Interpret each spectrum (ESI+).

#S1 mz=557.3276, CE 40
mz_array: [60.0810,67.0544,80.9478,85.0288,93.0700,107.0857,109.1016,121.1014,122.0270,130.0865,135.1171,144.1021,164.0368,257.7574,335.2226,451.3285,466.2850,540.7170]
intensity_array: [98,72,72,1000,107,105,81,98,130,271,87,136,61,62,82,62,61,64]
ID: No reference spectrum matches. No confident formula. Low-mass fragments fit 144.1021 C7H14NO2+, 135.1171 C10H15+, 130.0865 C6H12NO2+, 121.1014 C9H13+, 109.1016 C8H13+, 107.0857 C8H11+, 93.0700 C7H9+, 85.0288 C4H5O2+, 67.0544 C5H7+, 60.0810 C3H10N+. Often a marker: 85.0288 (the acylcarnitine marker); isomers are possible.

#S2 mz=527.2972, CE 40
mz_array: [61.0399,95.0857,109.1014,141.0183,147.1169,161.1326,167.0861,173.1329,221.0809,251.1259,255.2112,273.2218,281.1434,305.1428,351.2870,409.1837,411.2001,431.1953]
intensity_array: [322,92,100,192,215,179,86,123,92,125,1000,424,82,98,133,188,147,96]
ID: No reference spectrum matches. No confident formula. Low-mass fragments fit 173.1329 C13H17+, 167.0861 C13H11+, 161.1326 C12H17+, 147.1169 C11H15+, 141.0183 C6H5O4+, 109.1014 C8H13+, 95.0857 C7H11+.

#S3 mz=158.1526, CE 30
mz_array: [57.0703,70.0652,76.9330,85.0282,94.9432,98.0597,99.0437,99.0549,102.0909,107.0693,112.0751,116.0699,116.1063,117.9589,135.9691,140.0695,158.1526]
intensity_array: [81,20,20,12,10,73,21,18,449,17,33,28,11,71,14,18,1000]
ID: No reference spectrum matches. No confident formula. Precursor loses C4H8 to 102.0909. Low-mass fragments fit 57.0703 C4H9+.

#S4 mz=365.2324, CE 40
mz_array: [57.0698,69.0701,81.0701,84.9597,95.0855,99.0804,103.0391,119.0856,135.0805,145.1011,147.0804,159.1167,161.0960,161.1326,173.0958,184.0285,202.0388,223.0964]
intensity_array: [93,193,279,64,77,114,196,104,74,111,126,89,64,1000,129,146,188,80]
ann: ["C4H9+","C5H9+","C6H9+",null,"C7H11+","C6H11O+","C4H7O3+","C9H11+","C9H11O+","C11H13+","C10H11O+","C12H15+","C11H13O+","C12H17+","C12H13O+",null,null,"C12H15O4+"]
ID: C21H33O5+; most likely C21H32O5 as [M+H]+. No structure assigned. (p = 0.83).

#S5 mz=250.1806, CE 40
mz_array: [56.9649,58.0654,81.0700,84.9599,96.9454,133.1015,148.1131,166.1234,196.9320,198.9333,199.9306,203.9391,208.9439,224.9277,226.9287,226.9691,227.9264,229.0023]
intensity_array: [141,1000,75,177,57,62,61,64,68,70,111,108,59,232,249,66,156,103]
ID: C15H24NO2+; most likely C15H23NO2 as [M+H]+. No structure assigned. Some main peaks are unassigned, so the spectrum may be mixed.

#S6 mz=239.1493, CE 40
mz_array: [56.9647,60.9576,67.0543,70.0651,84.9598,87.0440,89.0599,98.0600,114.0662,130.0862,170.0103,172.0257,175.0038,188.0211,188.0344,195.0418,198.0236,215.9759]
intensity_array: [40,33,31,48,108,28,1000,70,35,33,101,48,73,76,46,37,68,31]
ann: [null,null,null,null,null,null,"C4H9O2+",null,null,null,null,null,null,null,null,null,null,null]
ID: Tentatively pentaethylene glycol, OCCOCCOCCOCCOCCO or a related isomer (C10H22O6, [M+H]+). Class: Organooxygen compounds. (p = 0.57).
Ranked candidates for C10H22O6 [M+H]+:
  43% pentaethylene glycol, OCCOCCOCCOCCOCCO
  57% something else

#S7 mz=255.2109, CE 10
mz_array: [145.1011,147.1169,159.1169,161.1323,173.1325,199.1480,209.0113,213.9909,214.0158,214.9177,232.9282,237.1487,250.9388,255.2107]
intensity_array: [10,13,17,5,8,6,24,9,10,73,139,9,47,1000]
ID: Ion formula probably C19H27+. The call may need more than this one scan.

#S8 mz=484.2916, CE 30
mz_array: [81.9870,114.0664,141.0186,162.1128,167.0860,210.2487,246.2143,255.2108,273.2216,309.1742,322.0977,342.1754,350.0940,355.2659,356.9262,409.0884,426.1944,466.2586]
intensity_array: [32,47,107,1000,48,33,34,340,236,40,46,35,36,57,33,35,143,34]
ann: [null,null,"C6H5O4+","C7H16NO3+","C13H11+",null,null,"C19H27+","C19H29O+",null,null,null,null,null,null,null,null,null]
ID: Ion formula probably C25H42NO8+. (p = 0.55).

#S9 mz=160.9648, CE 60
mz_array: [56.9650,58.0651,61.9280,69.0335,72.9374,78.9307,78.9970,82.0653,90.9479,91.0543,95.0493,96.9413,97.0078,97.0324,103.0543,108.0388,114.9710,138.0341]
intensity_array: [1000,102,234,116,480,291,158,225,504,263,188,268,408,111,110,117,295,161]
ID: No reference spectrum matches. No confident formula.

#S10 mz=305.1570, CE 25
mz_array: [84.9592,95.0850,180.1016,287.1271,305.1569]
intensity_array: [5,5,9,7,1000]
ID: Composition C12H26NaO7+; not identified further. This ion alone may not settle the call.

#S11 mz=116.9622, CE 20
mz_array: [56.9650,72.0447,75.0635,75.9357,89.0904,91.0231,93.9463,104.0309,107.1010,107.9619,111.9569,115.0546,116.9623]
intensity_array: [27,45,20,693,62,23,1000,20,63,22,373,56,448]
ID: Reads as inorganic or metal-containing ion. (p = 0.80).

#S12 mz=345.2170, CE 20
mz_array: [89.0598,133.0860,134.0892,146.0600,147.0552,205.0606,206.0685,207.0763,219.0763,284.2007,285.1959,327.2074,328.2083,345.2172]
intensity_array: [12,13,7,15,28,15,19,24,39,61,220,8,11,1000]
ann: [null,null,null,"C9H8NO+","C8H7N2O+","C10H9N2O3+",null,"C10H11N2O3+","C11H11N2O3+","C19H26NO+ (CH3NO2 lost)","C18H25N2O+ (C2H4O2 lost)",null,null,"C20H29N2O3+ (precursor)"]
ID: C20H29N2O3+; most likely C20H28N2O3 as [M+H]+. No structure assigned. (p = 0.83).

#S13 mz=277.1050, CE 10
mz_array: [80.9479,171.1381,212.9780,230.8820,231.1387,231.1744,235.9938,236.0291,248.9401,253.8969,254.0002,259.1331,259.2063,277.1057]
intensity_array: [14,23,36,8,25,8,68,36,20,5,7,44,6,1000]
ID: Composition C10H22KO6+; not identified further. This ion alone may not settle the call.

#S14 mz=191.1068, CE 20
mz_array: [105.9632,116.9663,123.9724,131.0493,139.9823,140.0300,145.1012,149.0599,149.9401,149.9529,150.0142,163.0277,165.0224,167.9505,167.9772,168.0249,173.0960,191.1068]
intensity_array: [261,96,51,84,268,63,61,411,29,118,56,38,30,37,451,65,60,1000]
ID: Ion formula probably C12H15O2+.

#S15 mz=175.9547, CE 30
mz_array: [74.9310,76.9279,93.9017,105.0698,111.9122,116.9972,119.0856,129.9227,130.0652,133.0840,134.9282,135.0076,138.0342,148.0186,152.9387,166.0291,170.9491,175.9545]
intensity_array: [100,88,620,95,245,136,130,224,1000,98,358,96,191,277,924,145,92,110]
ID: Reads as inorganic or metal-containing ion. (p = 0.80).

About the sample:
Species named by the depositors: Homo sapiens
Dataset: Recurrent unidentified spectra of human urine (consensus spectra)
